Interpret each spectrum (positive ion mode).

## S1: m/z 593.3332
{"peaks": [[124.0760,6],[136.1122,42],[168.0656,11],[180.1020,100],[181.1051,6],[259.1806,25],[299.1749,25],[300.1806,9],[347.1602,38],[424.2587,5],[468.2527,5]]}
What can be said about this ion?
[M+H]+ of C33H44N4O6; best candidate, uncertain: Urobilinogen, CCC1=C(C)C(Cc2[nH]c(Cc3[nH]c(CC4NC(=O)C(C)=C4CC)c(C)c3CCC(=O)O)c(CCC(=O)O)c2C)NC1=O. Likely class: Tetrapyrroles and derivatives. RT = 301 s.
Peaks: 347.1602 C18H23N2O5+; 259.1806 C16H23N2O+; 180.1020 C10H14NO2+; 168.0656 C8H10NO3+; 136.1122 C9H14N+; 124.0760 C7H10NO+
Ranked candidates for C33H44N4O6 [M+H]+: Urobilinogen, CCC1=C(C)C(Cc2[nH]c(Cc3[nH]c(CC4NC(=O)C(C)=C4CC)c(C)c3CCC(=O)O)c(CCC(=O)O)c2C)NC1=O: 0.61; CCC1=C(C)C(Cc2[nH]c(Cc3[nH]c(CC4NC(=O)C(CC)=C4C)c(C)c3CCC(=O)O)c(CCC(=O)O)c2C)NC1=O: 0.08; none of these: 0.31

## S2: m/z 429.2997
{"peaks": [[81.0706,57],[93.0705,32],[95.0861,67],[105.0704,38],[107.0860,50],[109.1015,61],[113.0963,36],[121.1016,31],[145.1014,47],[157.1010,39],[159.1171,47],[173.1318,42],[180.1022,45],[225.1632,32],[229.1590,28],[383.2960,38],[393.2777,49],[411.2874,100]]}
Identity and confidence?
The ion is C27H41O4+. RT = 302 s.
Peaks: 383.2960 C26H39O2+ loss of CH2O2; 229.1590 C16H21O+; 159.1171 C12H15+; 157.1010 C12H13+; 145.1014 C11H13+; 121.1016 C9H13+; 113.0963 C7H13O+; 109.1015 C8H13+; 107.0860 C8H11+; 105.0704 C8H9+; 95.0861 C7H11+; 93.0705 C7H9+; 81.0706 C6H9+

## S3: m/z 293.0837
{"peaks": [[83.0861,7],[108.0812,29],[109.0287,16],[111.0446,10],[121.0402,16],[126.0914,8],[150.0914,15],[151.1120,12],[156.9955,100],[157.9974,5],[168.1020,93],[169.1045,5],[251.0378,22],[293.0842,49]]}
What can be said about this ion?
The ion is C15H17O4S+. A better scan would help confirm this. RT = 298 s

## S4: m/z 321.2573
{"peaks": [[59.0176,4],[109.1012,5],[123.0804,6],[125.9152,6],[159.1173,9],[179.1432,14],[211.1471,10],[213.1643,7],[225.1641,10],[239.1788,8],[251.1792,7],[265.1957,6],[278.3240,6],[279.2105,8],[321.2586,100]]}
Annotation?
Tentative composition C24H33+. A better scan would help confirm this. RT = 300 s

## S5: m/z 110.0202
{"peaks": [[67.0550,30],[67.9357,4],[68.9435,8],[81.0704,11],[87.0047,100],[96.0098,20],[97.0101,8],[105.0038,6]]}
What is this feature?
Likely magnesium adduct ion: MgC2H4N3O+. A better scan would help confirm this. RT = 296 s

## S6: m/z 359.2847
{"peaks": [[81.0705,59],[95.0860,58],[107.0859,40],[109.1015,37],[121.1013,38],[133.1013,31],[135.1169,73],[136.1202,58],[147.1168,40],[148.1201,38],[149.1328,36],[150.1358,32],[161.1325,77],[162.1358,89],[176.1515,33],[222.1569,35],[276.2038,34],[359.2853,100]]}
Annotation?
Small ions: 149.1328 C11H17+, 147.1168 C11H15+, 135.1169 C10H15+, 133.1013 C10H13+, 121.1013 C9H13+, 109.1015 C8H13+, 107.0859 C8H11+, 95.0860 C7H11+, 81.0705 C6H9+. RT = 307 s

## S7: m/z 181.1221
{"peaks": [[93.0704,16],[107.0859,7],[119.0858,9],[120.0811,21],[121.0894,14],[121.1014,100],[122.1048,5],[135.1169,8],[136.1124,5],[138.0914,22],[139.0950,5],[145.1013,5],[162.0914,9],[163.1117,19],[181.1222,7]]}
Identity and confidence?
Precursor loses H2O to 163.1117, C2H4O2 to 121.1014. Formula candidates: C11H17O2+ (score 0.92, explains 50%). Under C11H17O2+: fragment formulas: 163.1117 C11H15O+, 145.1013 C11H13+, 135.1169 C10H15+, 121.1014 C9H13+, 119.0858 C9H11+, 107.0859 C8H11+, 93.0704 C7H9+. RT = 307 s

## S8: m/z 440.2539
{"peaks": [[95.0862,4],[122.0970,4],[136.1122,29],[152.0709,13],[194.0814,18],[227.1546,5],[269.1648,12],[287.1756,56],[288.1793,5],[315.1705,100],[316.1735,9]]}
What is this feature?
Tentative composition C25H34N3O4+. This ion alone may not settle the call. RT = 304 s.
Peaks: 315.1705 C18H23N2O3+; 287.1756 C17H23N2O2+; 269.1648 C17H21N2O+; 227.1546 C15H19N2+; 194.0814 C10H12NO3+; 152.0709 C8H10NO2+; 136.1122 C9H14N+; 122.0970 C8H12N+; 95.0862 C7H11+

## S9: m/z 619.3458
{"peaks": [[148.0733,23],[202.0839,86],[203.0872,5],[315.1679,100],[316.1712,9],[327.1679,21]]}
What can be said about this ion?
Likely Stercobilinogen, CCC1C(=O)NC(Cc2[nH]c(Cc3[nH]c(CC4NC(=O)C(C)C4CC)c(C)c3CCC(=O)O)c(CCC(=O)O)c2C)C1C (C33H48N4O6, [M+Na]+). RT = 308 s.
Peaks: 202.0839 C10H13NNaO2+; 148.0733 C7H11NNaO+
Ranked candidates for C33H48N4O6 [M+Na]+: Stercobilinogen, CCC1C(=O)NC(Cc2[nH]c(Cc3[nH]c(CC4NC(=O)C(C)C4CC)c(C)c3CCC(=O)O)c(CCC(=O)O)c2C)C1C: 0.77; none of these: 0.23

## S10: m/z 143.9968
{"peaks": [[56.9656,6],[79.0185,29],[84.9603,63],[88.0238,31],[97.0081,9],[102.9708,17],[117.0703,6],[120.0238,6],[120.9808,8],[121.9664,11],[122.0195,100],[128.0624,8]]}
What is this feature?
Small ions: 79.0185 C5H3O+. RT = 299 s

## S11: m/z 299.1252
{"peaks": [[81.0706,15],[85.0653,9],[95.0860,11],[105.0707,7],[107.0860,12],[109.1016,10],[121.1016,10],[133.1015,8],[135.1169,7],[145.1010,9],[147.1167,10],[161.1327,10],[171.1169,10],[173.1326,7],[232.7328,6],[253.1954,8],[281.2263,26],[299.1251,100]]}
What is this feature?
C16H20NaO4+; most likely C16H20O4 as [M+Na]+. No structure assigned. RT = 302 s.
Peaks: 299.1251 precursor; 173.1326 C13H17+; 171.1169 C13H15+; 161.1327 C12H17+; 147.1167 C11H15+; 145.1010 C11H13+; 135.1169 C10H15+; 133.1015 C10H13+; 121.1016 C9H13+; 109.1016 C8H13+; 107.0860 C8H11+; 105.0707 C8H9+; 95.0860 C7H11+; 85.0653 C5H9O+; 81.0706 C6H9+

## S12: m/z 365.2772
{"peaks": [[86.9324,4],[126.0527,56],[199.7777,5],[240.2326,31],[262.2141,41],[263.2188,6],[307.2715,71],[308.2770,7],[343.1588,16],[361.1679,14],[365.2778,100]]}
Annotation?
The ion is C19H38N2NaO3+. Likely class: Carboxylic acids and derivatives. RT = 294 s.
Peaks: 365.2778 precursor; 262.2141 C15H29NNaO+; 240.2326 C15H30NO+; 126.0527 C4H9NNaO2+

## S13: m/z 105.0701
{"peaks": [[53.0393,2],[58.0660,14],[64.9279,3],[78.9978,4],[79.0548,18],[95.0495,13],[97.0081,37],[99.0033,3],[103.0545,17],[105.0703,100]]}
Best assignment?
The ion is C8H9+. RT = 301 s

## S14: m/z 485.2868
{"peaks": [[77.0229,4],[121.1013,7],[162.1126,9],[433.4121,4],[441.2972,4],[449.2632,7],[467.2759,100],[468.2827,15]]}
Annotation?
Small ions: 162.1126 C7H16NO3+, 121.1013 C9H13+. Formula candidates: C24H41N2O8+ (score 0.19, explains 65%). RT = 306 s

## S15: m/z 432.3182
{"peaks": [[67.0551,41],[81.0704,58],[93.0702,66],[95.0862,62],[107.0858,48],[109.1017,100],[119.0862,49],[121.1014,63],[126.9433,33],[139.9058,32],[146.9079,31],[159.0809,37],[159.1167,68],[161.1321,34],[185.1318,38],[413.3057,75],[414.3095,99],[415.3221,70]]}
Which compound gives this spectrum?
Tentative composition C27H43O4+. The selected precursor is its M+1 isotope peak. RT = 296 s

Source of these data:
Organism: Rattus norvegicus
Acquired on: Q Exactive
Study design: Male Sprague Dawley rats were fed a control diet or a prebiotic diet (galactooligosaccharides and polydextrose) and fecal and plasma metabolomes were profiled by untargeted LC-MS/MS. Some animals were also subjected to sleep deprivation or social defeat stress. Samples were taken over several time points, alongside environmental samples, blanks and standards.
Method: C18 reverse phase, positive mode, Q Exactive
Material: feces
Extract: methanol-water methanol-water (1:1)
Time: time point 4
Treatment: prebiotic diet (GOS and polydextrose)
Latitude and longitude as deposited: 42.06 N, 87.67 W
Strain: Sprague Dawley
Sleep: sleep deprivation
Project: ONR Primary - Stool and Plasma
Keywords: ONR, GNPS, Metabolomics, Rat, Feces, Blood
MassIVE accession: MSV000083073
